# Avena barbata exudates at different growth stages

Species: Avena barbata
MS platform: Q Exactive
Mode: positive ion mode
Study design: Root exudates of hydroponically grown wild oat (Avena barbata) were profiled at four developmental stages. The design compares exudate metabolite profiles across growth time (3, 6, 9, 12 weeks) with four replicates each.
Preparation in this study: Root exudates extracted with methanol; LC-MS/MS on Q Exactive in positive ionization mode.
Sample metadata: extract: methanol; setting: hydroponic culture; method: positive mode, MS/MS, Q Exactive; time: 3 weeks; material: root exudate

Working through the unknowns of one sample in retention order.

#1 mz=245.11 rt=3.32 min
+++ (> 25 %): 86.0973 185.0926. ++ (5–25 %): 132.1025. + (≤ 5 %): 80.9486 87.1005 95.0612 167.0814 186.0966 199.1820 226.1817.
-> Fragments with one fitting formula: 132.1025 C6H14NO2+, 86.0973 C5H12N+. Commonly read as 86.0973 (leucine or isoleucine immonium), though other structures fit.

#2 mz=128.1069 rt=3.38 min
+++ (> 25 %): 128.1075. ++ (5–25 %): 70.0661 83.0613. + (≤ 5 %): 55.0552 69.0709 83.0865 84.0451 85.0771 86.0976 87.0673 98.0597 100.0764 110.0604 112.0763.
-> Fragments with one fitting formula: 112.0763 C6H10NO+, 100.0764 C5H10NO+, 85.0771 C4H9N2+, 84.0451 C4H6NO+, 83.0865 C6H11+, 83.0613 C4H7N2+, 70.0661 C4H8N+, 69.0709 C5H9+, 55.0552 C4H7+. Commonly read as 84.0451 (glutamate or glutamine fragment), 70.0661 (proline immonium), though other structures fit.

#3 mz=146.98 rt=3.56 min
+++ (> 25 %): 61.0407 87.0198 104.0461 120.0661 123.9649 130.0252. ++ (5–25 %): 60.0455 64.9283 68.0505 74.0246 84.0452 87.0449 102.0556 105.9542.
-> No annotation.

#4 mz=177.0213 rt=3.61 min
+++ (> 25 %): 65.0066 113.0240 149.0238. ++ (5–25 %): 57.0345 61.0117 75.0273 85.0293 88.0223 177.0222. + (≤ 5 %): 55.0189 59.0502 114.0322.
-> Fragments with one fitting formula: 113.0240 C5H5O3+, 85.0293 C4H5O2+.

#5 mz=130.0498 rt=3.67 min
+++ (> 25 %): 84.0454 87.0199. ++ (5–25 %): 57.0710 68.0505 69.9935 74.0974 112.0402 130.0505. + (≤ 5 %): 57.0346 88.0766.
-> Fragments with one fitting formula: 112.0402 C5H6NO2+, 84.0454 C4H6NO+, 68.0505 C4H6N+. Commonly read as 84.0454 (glutamate or glutamine fragment), though other structures fit.

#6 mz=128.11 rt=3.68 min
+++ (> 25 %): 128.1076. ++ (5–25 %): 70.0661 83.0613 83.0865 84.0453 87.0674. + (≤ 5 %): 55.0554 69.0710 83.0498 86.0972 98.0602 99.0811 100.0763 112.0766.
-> Fragments with one fitting formula: 70.0661 C4H8N+. Commonly read as 70.0661 (proline immonium), though other structures fit.

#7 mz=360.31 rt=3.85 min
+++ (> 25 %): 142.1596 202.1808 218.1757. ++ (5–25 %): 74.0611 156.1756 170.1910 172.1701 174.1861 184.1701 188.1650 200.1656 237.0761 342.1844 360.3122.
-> Fragments with one fitting formula: 174.1861 C10H24NO+, 170.1910 C11H24N+, 156.1756 C10H22N+, 142.1596 C9H20N+, 74.0611 C3H8NO+.

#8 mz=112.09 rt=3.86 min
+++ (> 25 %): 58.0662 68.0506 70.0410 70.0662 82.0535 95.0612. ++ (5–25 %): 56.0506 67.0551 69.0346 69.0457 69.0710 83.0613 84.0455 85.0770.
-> Fragments with one fitting formula: 67.0551 C5H7+.

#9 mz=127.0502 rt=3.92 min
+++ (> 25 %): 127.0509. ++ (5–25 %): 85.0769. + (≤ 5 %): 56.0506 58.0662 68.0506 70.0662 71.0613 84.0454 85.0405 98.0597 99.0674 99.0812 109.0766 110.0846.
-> Fragments with one fitting formula: 85.0405 C3H5N2O+, 84.0454 C4H6NO+, 71.0613 C3H7N2+. Commonly read as 84.0454 (glutamate or glutamine fragment), though other structures fit.

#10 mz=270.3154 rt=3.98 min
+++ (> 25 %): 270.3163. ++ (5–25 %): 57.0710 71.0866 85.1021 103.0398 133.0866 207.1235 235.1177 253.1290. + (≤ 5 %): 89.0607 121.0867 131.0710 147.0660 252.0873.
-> Fragments with one fitting formula: 85.1021 C6H13+, 71.0866 C5H11+.

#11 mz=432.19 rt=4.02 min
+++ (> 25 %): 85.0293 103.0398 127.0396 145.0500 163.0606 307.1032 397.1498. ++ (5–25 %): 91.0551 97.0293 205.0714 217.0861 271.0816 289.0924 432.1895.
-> Fragments with one fitting formula: 127.0396 C6H7O3+, 103.0398 C4H7O3+, 97.0293 C5H5O2+, 91.0551 C7H7+, 85.0293 C4H5O2+. Commonly read as 91.0551 (benzyl or tropylium), though other structures fit.

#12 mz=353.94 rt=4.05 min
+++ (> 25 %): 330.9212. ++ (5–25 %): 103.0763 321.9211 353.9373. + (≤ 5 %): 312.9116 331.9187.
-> Likely inorganic or metal-containing ion. Estimated probability 0.80.

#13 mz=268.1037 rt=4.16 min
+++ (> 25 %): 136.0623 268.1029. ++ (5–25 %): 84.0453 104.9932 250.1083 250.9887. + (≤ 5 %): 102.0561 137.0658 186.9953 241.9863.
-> Fragments with one fitting formula: 136.0623 C5H6N5+, 84.0453 C4H6NO+. Commonly read as 136.0623 (protonated adenine), though other structures fit.

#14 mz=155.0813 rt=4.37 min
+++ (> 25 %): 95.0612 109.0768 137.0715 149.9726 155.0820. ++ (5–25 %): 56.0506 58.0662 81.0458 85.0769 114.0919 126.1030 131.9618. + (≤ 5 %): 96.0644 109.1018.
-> Fragments with one fitting formula: 137.0715 C7H9N2O+, 109.0768 C6H9N2+, 95.0612 C5H7N2+, 85.0769 C4H9N2+, 81.0458 C4H5N2+. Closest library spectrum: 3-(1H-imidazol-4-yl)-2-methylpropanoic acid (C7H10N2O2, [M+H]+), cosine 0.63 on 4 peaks; too weak to name it.

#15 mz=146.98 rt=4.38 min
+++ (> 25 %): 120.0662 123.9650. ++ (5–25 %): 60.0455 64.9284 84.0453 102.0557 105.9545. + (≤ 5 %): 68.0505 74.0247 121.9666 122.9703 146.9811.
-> No confident match or formula.

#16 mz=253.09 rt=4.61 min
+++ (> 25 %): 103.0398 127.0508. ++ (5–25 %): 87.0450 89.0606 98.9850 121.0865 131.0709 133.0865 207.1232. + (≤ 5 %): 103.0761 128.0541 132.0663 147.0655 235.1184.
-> The ion at 127.0508 would be the monomer if this is a proton-bound dimer. Fragments with one fitting formula: 127.0508 C5H7N2O2+, 121.0865 C5H13O3+, 103.0398 C4H7O3+, 89.0606 C4H9O2+, 87.0450 C4H7O2+. Commonly read as 89.0606 (polyethylene glycol unit), though other structures fit.

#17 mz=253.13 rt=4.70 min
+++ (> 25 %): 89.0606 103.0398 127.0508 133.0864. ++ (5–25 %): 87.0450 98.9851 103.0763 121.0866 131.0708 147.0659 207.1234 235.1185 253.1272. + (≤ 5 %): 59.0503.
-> Fragments with one fitting formula: 133.0864 C6H13O3+, 131.0708 C6H11O3+, 127.0508 C5H7N2O2+, 121.0866 C5H13O3+, 103.0763 C5H11O2+, 103.0398 C4H7O3+, 89.0606 C4H9O2+, 87.0450 C4H7O2+. Commonly read as 133.0864 (polyethylene glycol unit), 89.0606 (polyethylene glycol unit), though other structures fit.

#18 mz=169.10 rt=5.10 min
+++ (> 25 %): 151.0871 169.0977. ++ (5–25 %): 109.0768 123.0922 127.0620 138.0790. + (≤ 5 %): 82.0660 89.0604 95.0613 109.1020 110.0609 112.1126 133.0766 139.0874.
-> Fragments with one fitting formula: 95.0613 C5H7N2+.

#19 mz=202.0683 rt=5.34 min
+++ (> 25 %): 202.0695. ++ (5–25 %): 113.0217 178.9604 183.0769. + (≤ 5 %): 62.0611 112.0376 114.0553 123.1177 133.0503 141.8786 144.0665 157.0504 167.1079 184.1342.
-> Fragments with one fitting formula: 62.0611 C2H8NO+.

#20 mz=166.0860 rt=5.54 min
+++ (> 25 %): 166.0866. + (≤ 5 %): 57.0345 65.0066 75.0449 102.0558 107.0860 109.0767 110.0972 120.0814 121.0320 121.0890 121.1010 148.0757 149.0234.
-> Fragments with one fitting formula: 120.0814 C8H10N+, 110.0972 C7H12N+, 109.0767 C6H9N2+, 107.0860 C8H11+, 102.0558 C4H8NO2+, 75.0449 C3H7O2+. Commonly read as 120.0814 (phenylalanine immonium), though other structures fit.

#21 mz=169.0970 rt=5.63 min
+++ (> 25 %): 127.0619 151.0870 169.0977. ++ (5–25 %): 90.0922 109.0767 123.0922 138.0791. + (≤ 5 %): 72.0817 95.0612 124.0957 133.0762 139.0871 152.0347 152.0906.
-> Fragments with one fitting formula: 139.0871 C7H11N2O+, 123.0922 C7H11N2+, 109.0767 C6H9N2+, 95.0612 C5H7N2+, 90.0922 C4H12NO+.

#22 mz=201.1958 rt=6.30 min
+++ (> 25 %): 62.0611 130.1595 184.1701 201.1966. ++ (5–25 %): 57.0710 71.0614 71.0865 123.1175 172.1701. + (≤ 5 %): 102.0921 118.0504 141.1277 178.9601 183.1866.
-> Fragments with one fitting formula: 130.1595 C8H20N+, 102.0921 C5H12NO+, 71.0865 C5H11+, 71.0614 C3H7N2+.

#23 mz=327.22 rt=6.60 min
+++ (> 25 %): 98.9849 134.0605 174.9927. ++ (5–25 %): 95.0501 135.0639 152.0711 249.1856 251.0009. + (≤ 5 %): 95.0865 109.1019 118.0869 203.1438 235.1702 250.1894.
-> Fragments with one fitting formula: 95.0501 C6H7O+.

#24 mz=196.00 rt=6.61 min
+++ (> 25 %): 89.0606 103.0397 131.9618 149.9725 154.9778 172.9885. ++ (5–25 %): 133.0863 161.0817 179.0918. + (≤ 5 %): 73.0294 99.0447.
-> Likely inorganic or metal-containing ion. Estimated probability 0.80.

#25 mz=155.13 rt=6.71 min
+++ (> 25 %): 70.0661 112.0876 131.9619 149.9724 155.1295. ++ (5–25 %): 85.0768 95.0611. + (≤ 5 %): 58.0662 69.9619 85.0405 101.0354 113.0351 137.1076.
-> Fragments with one fitting formula: 95.0611 C5H7N2+, 85.0768 C4H9N2+, 70.0661 C4H8N+. Commonly read as 70.0661 (proline immonium), though other structures fit.

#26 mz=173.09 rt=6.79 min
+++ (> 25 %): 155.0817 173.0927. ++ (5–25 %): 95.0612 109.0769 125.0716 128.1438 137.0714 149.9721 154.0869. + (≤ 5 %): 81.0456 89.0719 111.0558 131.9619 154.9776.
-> Fragments with one fitting formula: 89.0719 C3H9N2O+.

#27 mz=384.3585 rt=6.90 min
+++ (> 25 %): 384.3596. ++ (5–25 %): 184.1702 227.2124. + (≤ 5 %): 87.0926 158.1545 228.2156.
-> Fragments with one fitting formula: 87.0926 C4H11N2+.

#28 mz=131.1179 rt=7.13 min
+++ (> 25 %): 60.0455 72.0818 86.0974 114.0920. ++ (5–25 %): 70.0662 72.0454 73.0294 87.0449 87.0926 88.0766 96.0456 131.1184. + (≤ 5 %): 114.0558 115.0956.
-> Fragments with one fitting formula: 114.0920 C6H12NO+, 88.0766 C4H10NO+, 87.0926 C4H11N2+, 86.0974 C5H12N+, 72.0818 C4H10N+, 72.0454 C3H6NO+, 70.0662 C4H8N+. Commonly read as 86.0974 (leucine or isoleucine immonium), though other structures fit.

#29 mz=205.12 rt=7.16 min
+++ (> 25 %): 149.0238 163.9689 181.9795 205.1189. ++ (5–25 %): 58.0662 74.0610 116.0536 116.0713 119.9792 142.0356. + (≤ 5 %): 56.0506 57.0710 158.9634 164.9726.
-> Fragments with one fitting formula: 116.0713 C5H10NO2+, 74.0610 C3H8NO+.
